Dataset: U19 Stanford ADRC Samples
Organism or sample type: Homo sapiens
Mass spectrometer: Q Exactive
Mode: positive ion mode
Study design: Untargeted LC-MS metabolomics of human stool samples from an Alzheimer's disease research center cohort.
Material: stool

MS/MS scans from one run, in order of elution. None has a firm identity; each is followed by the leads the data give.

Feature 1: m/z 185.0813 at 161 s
	153.0548(1.000) "C8H9O3+ (loss of CH4O)"
	185.0813(0.364) "C9H13O4+ precursor"
	125.0600(0.347) "C7H9O2+ (loss of C2H4O2)"
	154.0631(0.237) "C8H10O3+•"
	84.9598(0.234)
	169.0497(0.203) "C8H9O4+ (loss of CH4)"
	109.0650(0.158) "C7H9O+ (loss of C2H4O3)"
	71.0495(0.127) "C4H7O+"
	121.1015(0.119)
	123.0806(0.098) "C8H11O+ (loss of CH2O3)"
	107.0856(0.096) "C8H11+ (loss of CH2O4)"
	117.9800(0.094)
	149.0963(0.088)
	167.1069(0.084)
	81.0701(0.072) "C6H9+"
	149.0712(0.070)
	167.0816(0.067)
	95.0856(0.066) "C7H11+ (loss of C2H2O4)"
Best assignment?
Ion C9H13O4+, likely [M+H]+ of C9H12O4; structure open.

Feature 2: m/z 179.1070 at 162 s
	119.0858(1.000) "C9H11+ (loss of C2H4O2)"
	133.1015(0.838) "C10H13+ (loss of CH2O2)"
	111.9685(0.562)
	179.1068(0.534) "C11H15O2+ precursor"
	121.0650(0.376) "C8H9O+ (loss of C3H6O)"
	161.0962(0.301) "C11H13O+ (loss of H2O)"
	137.0966(0.300) "C9H13O+ (loss of C2H2O)"
	73.0287(0.268) "C3H5O2+"
	91.0543(0.260) "C7H7+ (loss of C4H8O2)"
	119.0494(0.243) "C8H7O+ (loss of C3H8O)"
	85.0286(0.233) "C4H5O2+ (loss of C7H10)"
	121.1015(0.230) "C9H13+ (loss of C2H2O2)"
	107.0857(0.193) "C8H11+ (loss of C3H4O2)"
	105.0701(0.184) "C8H9+ (loss of C3H6O2)"
	135.0808(0.132) "C9H11O+ (loss of C2H4O)"
	129.9792(0.130)
	152.0709(0.119)
	123.0809(0.116) "C8H11O+ (loss of C3H4O)"
Annotation?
Ion C11H15O2+, likely [M+H]+ of C11H14O2; structure open.

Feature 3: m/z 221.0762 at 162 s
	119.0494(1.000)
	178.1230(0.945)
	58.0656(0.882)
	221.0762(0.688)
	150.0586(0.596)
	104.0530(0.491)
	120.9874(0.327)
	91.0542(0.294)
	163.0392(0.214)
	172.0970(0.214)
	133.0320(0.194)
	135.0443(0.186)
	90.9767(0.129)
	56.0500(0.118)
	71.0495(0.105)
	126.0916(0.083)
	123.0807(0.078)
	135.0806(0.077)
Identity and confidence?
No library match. Formula: undetermined. Small ions: 135.0806 C9H11O+, 91.0542 C7H7+, 58.0656 C3H8N+, 56.0500 C3H6N+. Possible markers: 91.0542 (benzyl or tropylium).

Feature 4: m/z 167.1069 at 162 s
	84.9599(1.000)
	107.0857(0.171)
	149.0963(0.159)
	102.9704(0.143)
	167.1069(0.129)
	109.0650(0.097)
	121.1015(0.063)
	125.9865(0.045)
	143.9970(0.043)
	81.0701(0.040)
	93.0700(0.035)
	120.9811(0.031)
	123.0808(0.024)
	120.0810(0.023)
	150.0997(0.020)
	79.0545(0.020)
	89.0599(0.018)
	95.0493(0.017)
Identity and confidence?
Ion C10H15O2+, likely [M+H]+ of C10H14O2; structure open. Much of the strong signal is not assigned to this ion.

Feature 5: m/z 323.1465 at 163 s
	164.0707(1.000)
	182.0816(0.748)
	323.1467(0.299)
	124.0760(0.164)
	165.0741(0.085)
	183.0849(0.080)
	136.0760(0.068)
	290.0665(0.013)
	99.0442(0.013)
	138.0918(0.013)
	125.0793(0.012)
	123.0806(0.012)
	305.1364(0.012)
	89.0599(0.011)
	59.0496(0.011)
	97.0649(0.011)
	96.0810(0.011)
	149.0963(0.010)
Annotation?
Ion formula probably C15H24NaO6+. This ion alone may not settle the call. Much of the strong signal is not assigned to this ion.

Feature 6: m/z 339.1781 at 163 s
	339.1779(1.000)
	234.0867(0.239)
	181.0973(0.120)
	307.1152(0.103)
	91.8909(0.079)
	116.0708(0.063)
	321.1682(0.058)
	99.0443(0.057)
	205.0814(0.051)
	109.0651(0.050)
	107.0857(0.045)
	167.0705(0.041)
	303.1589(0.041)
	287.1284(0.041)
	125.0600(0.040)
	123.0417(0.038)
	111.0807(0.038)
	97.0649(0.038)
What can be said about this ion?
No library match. Formula: undetermined. Neutral losses: H2O to 321.1682. Small ions: 125.0600 C7H9O2+, 116.0708 C5H10NO2+, 111.0807 C7H11O+, 109.0651 C7H9O+, 107.0857 C8H11+, 99.0443 C5H7O2+, 97.0649 C6H9O+.

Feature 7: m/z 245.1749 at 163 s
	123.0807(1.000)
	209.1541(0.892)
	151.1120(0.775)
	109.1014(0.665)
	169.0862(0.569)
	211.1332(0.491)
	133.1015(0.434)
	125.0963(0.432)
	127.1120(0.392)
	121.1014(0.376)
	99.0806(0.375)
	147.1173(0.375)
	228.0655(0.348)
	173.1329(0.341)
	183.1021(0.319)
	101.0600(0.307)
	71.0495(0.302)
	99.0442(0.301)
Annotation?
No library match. Formula: undetermined. Neutral losses: 2 H2O to 209.1541. Small ions: 127.1120 C8H15O+, 125.0963 C8H13O+, 109.1014 C8H13+, 101.0600 C5H9O2+, 99.0806 C6H11O+, 99.0442 C5H7O2+, 71.0495 C4H7O+.

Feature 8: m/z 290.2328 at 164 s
	272.0555(1.000)
	209.1537(0.717) "C13H21O2+ (loss of C2H11NO2)"
	169.0862(0.636)
	153.0912(0.581) "C9H13O2+"
	99.0441(0.433) "C5H7O2+"
	125.0966(0.392) "C8H13O+"
	123.0809(0.369) "C8H11O+"
	255.1234(0.346)
	109.0653(0.345) "C7H9O+"
	97.0651(0.331) "C6H9O+"
	239.1649(0.291)
	227.1287(0.277)
	167.1072(0.267)
	81.0703(0.262) "C6H9+"
	141.0915(0.254) "C8H13O2+"
	107.0860(0.247) "C8H11+"
	95.0858(0.242) "C7H11+"
	227.1645(0.236) "C13H23O3+ (loss of C2H9NO)"
Identity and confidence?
Ion C15H32NO4+, likely [M+NH4]+ of C15H28O4; structure open.
